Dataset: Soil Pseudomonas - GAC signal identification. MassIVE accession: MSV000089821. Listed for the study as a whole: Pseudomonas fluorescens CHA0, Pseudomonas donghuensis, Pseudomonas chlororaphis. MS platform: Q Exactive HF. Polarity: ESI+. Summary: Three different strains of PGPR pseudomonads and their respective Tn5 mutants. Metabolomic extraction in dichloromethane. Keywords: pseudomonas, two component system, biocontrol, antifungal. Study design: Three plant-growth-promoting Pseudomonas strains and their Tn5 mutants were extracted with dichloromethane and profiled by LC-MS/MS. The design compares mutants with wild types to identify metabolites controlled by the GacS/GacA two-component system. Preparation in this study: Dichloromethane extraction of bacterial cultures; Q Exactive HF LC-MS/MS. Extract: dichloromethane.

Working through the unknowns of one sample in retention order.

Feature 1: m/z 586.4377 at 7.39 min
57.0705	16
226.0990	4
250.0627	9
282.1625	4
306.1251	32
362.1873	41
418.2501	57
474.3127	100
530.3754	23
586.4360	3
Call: Ion C36H61NO3P+, likely [M+H]+ of C36H60NO3P; structure open. Class: Benzene and substituted derivatives.
Peak formulas, by exact mass: 57.0705 C4H9+ | 250.0627 C12H13NO3P+ | 306.1251 C16H21NO3P+ | 362.1873 C20H29NO3P+ | 418.2501 C24H37NO3P+ loss of C12H24 | 474.3127 C28H45NO3P+ loss of C8H16 | 530.3754 C32H53NO3P+ loss of C4H8 | 586.4360 C36H61NO3P+ (precursor)
Possible structures for C36H60NO3P [M+H]+ (probability): CCCCN(CCCC)P(=O)(Oc1ccc(C(C)(C)C)cc1C(C)(C)C)Oc1ccc(C(C)(C)C)cc1C(C)(C)C (in silico), p=11% | CC(C)(C)c1cc(C(C)(C)C)c(OP(N)(=O)Oc2c(C(C)(C)C)cc(C(C)(C)C)cc2C(C)(C)C)c(C(C)(C)C)c1 (in silico), p=3% | something else, p=86%

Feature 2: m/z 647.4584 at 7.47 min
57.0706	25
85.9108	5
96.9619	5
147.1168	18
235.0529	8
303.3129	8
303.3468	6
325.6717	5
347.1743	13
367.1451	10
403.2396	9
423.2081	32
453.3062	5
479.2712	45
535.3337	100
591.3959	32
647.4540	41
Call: Likely Irgafos 168, CC(C)(C)c1ccc(OP(Oc2ccc(C(C)(C)C)cc2C(C)(C)C)Oc2ccc(C(C)(C)C)cc2C(C)(C)C)c(C(C)(C)C)c1 (C42H63O3P, [M+H]+). Class: Benzene and substituted derivatives.
Peak formulas, by exact mass: 57.0706 C4H9+ (piece *C(C)(C)C) | 147.1168 C11H15+ | 235.0529 C12H12O3P+ | 403.2396 C24H36O3P+ | 423.2081 C26H32O3P+ | 479.2712 C30H40O3P+ loss of C12H24 | 535.3337 C34H48O3P+ loss of C8H16 | 591.3959 C38H56O3P+ loss of C4H8 | 647.4540 C42H64O3P+ (precursor)
Possible structures for C42H63O3P [M+H]+ (probability): Irgafos 168, CC(C)(C)c1ccc(OP(Oc2ccc(C(C)(C)C)cc2C(C)(C)C)Oc2ccc(C(C)(C)C)cc2C(C)(C)C)c(C(C)(C)C)c1, p=76% | something else, p=24%

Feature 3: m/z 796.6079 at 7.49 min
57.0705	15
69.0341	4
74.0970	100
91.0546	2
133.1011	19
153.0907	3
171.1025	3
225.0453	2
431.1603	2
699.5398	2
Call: Fragments with one fitting formula: 133.1011 C10H13+, 74.0970 C4H12N+.

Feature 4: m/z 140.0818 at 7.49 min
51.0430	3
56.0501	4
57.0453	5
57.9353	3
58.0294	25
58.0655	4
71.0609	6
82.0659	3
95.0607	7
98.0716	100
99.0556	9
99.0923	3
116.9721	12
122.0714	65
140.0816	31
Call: Ion C6H10N3O+, likely [M+H]+ of C6H9N3O; structure open.
Peak formulas, by exact mass: 56.0501 C3H6N+ loss of C3H4N2O | 57.0453 C2H5N2+ loss of C4H5NO | 58.0294 C2H4NO+ loss of C4H6N2 | 71.0609 C3H7N2+ loss of C3H3NO | 95.0607 C5H7N2+ loss of CH3NO | 98.0716 C4H8N3+ loss of C2H2O | 99.0556 C4H7N2O+ loss of C2H3N | 122.0714 C6H8N3+ loss of H2O | 140.0816 C6H10N3O+ (precursor)

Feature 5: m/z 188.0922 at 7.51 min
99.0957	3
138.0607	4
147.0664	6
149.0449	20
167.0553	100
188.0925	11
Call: Likely siloxane background ion.

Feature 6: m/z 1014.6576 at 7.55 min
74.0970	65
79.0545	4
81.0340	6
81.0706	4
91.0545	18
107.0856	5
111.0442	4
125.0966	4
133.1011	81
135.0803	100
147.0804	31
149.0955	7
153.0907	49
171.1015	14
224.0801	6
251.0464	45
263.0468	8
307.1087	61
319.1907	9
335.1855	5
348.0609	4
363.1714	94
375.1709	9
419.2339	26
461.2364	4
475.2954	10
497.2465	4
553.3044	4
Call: Fragments with one fitting formula: 171.1015 C9H15O3+, 147.0804 C10H11O+, 135.0803 C9H11O+, 133.1011 C10H13+, 91.0545 C7H7+, 81.0340 C5H5O+, 74.0970 C4H12N+. Possible markers: 91.0545 (benzyl or tropylium).

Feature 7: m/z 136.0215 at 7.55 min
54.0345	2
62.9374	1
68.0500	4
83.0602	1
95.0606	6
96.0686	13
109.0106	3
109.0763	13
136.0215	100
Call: Ion formula probably C7H6NS+.

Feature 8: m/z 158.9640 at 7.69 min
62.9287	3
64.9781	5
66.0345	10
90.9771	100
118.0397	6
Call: Likely inorganic or metal-containing ion.

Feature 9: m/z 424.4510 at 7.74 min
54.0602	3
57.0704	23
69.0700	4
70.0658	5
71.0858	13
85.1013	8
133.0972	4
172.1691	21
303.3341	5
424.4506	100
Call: Ion formula probably C28H58NO+.
Peak formulas, by exact mass: 57.0704 C4H9+ | 69.0700 C5H9+ | 70.0658 C4H8N+ | 71.0858 C5H11+ | 85.1013 C6H13+ | 172.1691 C10H22NO+ | 424.4506 C28H58NO+ (precursor)
Possible structures for C28H57NO [M+H]+ (probability): N-octadecyldecanamide, CCCCCCCCCCCCCCCCCCNC(=O)CCCCCCCCC, p=17% | 1-(octadecylamino)dec-1-en-2-ol, CCCCCCCCCCCCCCCCCCNC=C(O)CCCCCCCC, p=6% | N-dodecylhexadecanamide, CCCCCCCCCCCCCCCC(=O)NCCCCCCCCCCCC, p=4% | N-hexacosylacetamide, CCCCCCCCCCCCCCCCCCCCCCCCCCNC(C)=O, p=3% | something else, p=70%

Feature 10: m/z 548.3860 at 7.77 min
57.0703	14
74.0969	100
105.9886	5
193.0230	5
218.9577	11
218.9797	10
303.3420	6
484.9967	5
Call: Fragments with one fitting formula: 74.0969 C4H12N+, 57.0703 C4H9+.

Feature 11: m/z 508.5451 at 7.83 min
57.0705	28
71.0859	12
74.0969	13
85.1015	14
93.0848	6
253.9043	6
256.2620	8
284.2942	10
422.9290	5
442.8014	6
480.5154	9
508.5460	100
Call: Ion C34H70NO+, likely [M+H]+ of C34H69NO; structure open.
Peak formulas, by exact mass: 57.0705 C4H9+ | 71.0859 C5H11+ | 74.0969 C4H12N+ | 85.1015 C6H13+ | 284.2942 C18H38NO+ | 480.5154 C32H66NO+ loss of C2H4 | 508.5460 C34H70NO+ (precursor)

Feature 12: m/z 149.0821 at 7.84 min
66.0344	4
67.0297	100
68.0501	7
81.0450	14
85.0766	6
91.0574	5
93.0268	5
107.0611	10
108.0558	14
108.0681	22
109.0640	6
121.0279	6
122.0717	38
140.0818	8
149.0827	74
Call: Ion C7H9N4+, likely [M+H]+ of C7H8N4; structure open.
Peak formulas, by exact mass: 66.0344 C4H4N+ loss of C3H5N3 | 67.0297 C3H3N2+ loss of C4H6N2 | 68.0501 C4H6N+ loss of C3H3N3 | 81.0450 C4H5N2+ loss of C3H4N2 | 107.0611 C6H7N2+ loss of CH2N2 | 108.0558 C5H6N3+ loss of C2H3N | 108.0681 C6H8N2+• | 122.0717 C6H8N3+ loss of HCN | 149.0827 C7H9N4+ (precursor)
Possible structures for C7H8N4 [M+H]+ (probability): (2,6-dimethylpyrimidin-4-yl)cyanamide, Cc1cc(NC#N)nc(C)n1, p=15% | 5,7-dimethyl-[1,2,4]triazolo[1,5-a]pyrimidine, Cc1cc(C)n2ncnc2n1, p=10% | 5,7-dimethyl-[1,2,4]triazolo[4,3-c]pyrimidine, Cc1cc2nncn2c(C)n1, p=5% | 5,7-Dimethyl-[1,2,4]triazolo[4,3-a]pyrimidine, Cc1cc(C)n2cnnc2n1, p=3% | something else, p=67%

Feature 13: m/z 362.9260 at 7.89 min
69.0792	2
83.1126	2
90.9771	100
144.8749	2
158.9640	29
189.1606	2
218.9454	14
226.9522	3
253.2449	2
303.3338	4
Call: Reads as salt cluster ion (C5H5O10Na6+).

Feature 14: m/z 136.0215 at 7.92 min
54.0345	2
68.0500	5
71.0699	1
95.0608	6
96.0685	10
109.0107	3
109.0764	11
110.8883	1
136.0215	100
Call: Ion formula probably C7H6NS+.

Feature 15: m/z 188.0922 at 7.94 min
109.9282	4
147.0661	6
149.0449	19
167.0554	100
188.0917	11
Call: Likely siloxane background ion.

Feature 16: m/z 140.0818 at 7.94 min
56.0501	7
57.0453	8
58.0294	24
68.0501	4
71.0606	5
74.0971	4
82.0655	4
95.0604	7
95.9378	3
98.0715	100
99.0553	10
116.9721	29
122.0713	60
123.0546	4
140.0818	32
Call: Ion C6H10N3O+, likely [M+H]+ of C6H9N3O; structure open.
Peak formulas, by exact mass: 56.0501 C3H6N+ loss of C3H4N2O | 57.0453 C2H5N2+ loss of C4H5NO | 58.0294 C2H4NO+ loss of C4H6N2 | 71.0606 C3H7N2+ loss of C3H3NO | 95.0604 C5H7N2+ loss of CH3NO | 98.0715 C4H8N3+ loss of C2H2O | 99.0553 C4H7N2O+ loss of C2H3N | 122.0713 C6H8N3+ loss of H2O | 123.0546 C6H7N2O+ loss of NH3 | 140.0818 C6H10N3O+ (precursor)

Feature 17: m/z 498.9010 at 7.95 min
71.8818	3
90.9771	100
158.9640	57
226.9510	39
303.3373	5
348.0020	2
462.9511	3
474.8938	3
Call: Reads as salt cluster ion (C7H3O10F6Na6+).

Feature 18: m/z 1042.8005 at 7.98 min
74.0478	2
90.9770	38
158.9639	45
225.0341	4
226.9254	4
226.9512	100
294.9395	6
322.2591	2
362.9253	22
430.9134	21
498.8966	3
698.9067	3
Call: Reads as salt cluster ion (C15H11O26F6Na14+).

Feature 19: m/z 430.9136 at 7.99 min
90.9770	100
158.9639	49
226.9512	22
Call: Reads as salt cluster ion (C6H6O12Na7+).
